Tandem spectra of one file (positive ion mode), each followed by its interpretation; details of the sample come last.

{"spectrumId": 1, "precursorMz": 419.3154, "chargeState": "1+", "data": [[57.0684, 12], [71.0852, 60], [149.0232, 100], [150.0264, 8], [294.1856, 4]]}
Tentatively Diisononyl phthalate, CC(C)CCCCCCOC(=O)c1ccccc1C(=O)OCCCCCCC(C)C or a related isomer (C26H42O4, [M+H]+). RT = 11.0 min.
Annotated peaks: 149.0232 = C8H5O3+ | 71.0852 = C5H11+
Possible structures for C26H42O4 [M+H]+ (probability): Diisononyl phthalate, CC(C)CCCCCCOC(=O)c1ccccc1C(=O)OCCCCCCC(C)C (58%) | Bis(3,5,5-trimethylhexyl) phthalate, CC(CCOC(=O)c1ccccc1C(=O)OCCC(C)CC(C)(C)C)CC(C)(C)C (7%) | CC(C)CCCCCCCOC(=O)c1ccccc1C(=O)OCCCCCC(C)C (5%) | bis(2,6-dimethylheptyl) benzene-1,2-dicarboxylate, CC(C)CCCC(C)COC(=O)c1ccccc1C(=O)OCC(C)CCCC(C)C (3%) | none of these (27%)

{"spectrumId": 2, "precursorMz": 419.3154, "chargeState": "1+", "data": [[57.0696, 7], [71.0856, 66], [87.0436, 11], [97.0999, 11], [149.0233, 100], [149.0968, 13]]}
Tentatively Diisononyl phthalate, CC(C)CCCCCCOC(=O)c1ccccc1C(=O)OCCCCCCC(C)C or a related isomer (C26H42O4, [M+H]+). RT = 11.0 min.
Annotated peaks: 149.0968 = C10H13O+ | 149.0233 = C8H5O3+ | 87.0436 = C4H7O2+ | 71.0856 = C5H11+ | 57.0696 = C4H9+
Possible structures for C26H42O4 [M+H]+ (probability): Diisononyl phthalate, CC(C)CCCCCCOC(=O)c1ccccc1C(=O)OCCCCCCC(C)C (57%) | Bis(3,5,5-trimethylhexyl) phthalate, CC(CCOC(=O)c1ccccc1C(=O)OCCC(C)CC(C)(C)C)CC(C)(C)C (7%) | CC(C)CCCCCCCOC(=O)c1ccccc1C(=O)OCCCCCC(C)C (5%) | bis(2,6-dimethylheptyl) benzene-1,2-dicarboxylate, CC(C)CCCC(C)COC(=O)c1ccccc1C(=O)OCC(C)CCCC(C)C (3%) | none of these (28%)

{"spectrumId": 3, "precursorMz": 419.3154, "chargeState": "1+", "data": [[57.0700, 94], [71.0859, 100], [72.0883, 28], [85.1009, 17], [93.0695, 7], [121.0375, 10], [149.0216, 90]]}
Fragments with one fitting formula: 93.0695 C7H9+, 85.1009 C6H13+, 71.0859 C5H11+, 57.0700 C4H9+. RT = 10.9 min

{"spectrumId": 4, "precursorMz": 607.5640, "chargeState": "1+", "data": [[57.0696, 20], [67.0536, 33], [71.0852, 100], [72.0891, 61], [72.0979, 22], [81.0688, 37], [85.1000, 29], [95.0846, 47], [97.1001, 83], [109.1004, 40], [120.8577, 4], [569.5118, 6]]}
The ion is C39H75O4+. Likely class: Glycerolipids. A better scan would help confirm this. RT = 11.0 min.
Annotated peaks: 109.1004 = C8H13+ | 95.0846 = C7H11+ | 71.0852 = C5H11+ | 67.0536 = C5H7+ | 57.0696 = C4H9+

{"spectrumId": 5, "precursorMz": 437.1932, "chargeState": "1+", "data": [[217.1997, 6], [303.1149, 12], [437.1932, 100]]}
Tentative composition C24H30NaO6+. A better scan would help confirm this. RT = 11.0 min

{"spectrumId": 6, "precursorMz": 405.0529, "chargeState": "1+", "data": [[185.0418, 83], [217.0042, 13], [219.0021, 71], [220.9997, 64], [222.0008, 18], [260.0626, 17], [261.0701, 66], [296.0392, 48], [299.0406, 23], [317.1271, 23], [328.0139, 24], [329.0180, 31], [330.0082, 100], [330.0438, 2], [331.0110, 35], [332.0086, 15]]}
Tentative composition C24H18ClS2+. RT = 11.0 min.
Annotated peaks: 329.0180 = C21H10ClS+ | 328.0139 = C18H13ClS2+• | 219.0021 = C12H8ClS+ | 185.0418 = C12H9S+

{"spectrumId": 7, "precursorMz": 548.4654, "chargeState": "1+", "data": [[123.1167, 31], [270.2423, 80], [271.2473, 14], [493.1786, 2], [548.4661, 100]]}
Tentative composition C32H63NNaO4+. This ion alone may not settle the call. RT = 11.0 min.
Annotated peaks: 548.4661 = precursor | 270.2423 = C16H32NO2+ | 123.1167 = C9H15+

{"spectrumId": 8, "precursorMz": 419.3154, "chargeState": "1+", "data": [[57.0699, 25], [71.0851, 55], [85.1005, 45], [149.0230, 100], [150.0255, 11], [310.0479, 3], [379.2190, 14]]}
Formula candidates: C26H43O4+, score 0.87. Top candidate: [M+H]+ of C26H42O4. Assuming C26H43O4+: fragment formulas: 149.0230 C8H5O3+, 85.1005 C6H13+, 71.0851 C5H11+, 57.0699 C4H9+. RT = 10.9 min

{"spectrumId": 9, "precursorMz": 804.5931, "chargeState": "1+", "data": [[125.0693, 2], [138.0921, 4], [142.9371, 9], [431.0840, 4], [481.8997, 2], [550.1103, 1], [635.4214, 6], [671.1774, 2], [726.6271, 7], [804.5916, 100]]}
Tentative composition C45H84NNaO7P+. This ion alone may not settle the call. RT = 10.9 min

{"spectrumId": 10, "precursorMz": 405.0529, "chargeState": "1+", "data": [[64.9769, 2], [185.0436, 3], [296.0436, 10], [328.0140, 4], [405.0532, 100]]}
Tentative composition C24H18ClS2+. A better scan would help confirm this. RT = 11.0 min.
Annotated peaks: 405.0532 = precursor | 328.0140 = C18H13ClS2+• | 296.0436 = C18H13ClS+•

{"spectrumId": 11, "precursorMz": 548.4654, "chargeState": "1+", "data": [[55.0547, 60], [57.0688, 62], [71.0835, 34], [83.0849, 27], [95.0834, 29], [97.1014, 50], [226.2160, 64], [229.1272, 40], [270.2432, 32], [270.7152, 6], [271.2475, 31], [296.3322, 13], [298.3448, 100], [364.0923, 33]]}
Tentative composition C32H63NNaO4+. This ion alone may not settle the call. RT = 11.0 min.
Annotated peaks: 296.3322 = C20H42N+ | 270.2432 = C16H32NO2+ | 226.2160 = C14H28NO+ | 97.1014 = C7H13+ | 83.0849 = C6H11+ | 55.0547 = C4H7+

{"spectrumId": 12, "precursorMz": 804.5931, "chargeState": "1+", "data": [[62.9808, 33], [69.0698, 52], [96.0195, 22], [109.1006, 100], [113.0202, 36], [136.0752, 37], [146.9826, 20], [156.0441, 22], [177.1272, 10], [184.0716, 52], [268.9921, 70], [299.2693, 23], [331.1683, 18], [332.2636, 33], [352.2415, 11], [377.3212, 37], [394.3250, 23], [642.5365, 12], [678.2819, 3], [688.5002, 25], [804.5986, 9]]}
Fragments with one fitting formula: 109.1006 C8H13+, 69.0698 C5H9+. RT = 11.0 min

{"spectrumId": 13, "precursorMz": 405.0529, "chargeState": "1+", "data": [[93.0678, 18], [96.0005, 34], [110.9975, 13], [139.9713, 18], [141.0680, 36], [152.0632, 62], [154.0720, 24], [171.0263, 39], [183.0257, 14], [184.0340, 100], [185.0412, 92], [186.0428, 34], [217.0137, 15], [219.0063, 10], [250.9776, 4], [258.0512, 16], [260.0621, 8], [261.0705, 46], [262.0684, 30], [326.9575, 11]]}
Tentative composition C24H18ClS2+. A better scan would help confirm this. RT = 11.0 min

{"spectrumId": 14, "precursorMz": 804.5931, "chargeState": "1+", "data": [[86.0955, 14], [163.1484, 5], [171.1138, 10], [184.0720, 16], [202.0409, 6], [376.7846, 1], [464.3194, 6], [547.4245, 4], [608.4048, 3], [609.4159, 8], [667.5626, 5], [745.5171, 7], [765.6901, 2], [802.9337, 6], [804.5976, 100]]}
Neutral losses: C3H9N to 745.5171. Fragments with one fitting formula: 163.1484 C12H19+. RT = 11.0 min

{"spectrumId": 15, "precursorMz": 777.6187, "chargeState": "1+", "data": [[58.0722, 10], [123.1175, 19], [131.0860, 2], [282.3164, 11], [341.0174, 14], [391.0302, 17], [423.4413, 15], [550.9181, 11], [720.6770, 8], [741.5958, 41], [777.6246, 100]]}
Neutral losses: 2 H2O to 741.5958. Fragments with one fitting formula: 131.0860 C10H11+, 123.1175 C9H15+. RT = 10.9 min

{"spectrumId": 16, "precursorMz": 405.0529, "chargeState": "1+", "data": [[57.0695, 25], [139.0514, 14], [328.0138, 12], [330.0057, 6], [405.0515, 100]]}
Likely formula C24H18ClS2 ([M]+, ion C24H18ClS2+). A better scan would help confirm this. RT = 11.0 min.
Annotated peaks: 405.0515 = precursor | 328.0138 = C18H13ClS2+• | 57.0695 = C4H9+

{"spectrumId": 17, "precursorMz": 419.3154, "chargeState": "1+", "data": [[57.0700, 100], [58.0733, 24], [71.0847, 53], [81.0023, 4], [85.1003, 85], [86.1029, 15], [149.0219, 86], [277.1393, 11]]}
Fragments with one fitting formula: 85.1003 C6H13+, 71.0847 C5H11+, 57.0700 C4H9+. RT = 10.9 min

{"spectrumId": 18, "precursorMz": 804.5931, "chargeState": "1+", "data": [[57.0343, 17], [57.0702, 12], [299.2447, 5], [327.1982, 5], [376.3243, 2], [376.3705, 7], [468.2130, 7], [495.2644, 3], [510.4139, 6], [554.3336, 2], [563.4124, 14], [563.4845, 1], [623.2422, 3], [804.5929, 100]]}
Fragments with one fitting formula: 57.0702 C4H9+, 57.0343 C3H5O+. RT = 11.0 min

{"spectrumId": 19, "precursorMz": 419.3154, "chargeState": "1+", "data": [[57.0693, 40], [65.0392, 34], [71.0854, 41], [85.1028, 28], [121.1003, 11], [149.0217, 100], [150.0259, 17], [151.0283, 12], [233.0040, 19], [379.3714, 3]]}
The ion is C26H43O4+. A better scan would help confirm this. Much of the strong signal is not assigned to this ion. RT = 11.0 min

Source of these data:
Species: Tunicata
Mass spectrometer: 6545 Q-TOF LC/MS
Preparation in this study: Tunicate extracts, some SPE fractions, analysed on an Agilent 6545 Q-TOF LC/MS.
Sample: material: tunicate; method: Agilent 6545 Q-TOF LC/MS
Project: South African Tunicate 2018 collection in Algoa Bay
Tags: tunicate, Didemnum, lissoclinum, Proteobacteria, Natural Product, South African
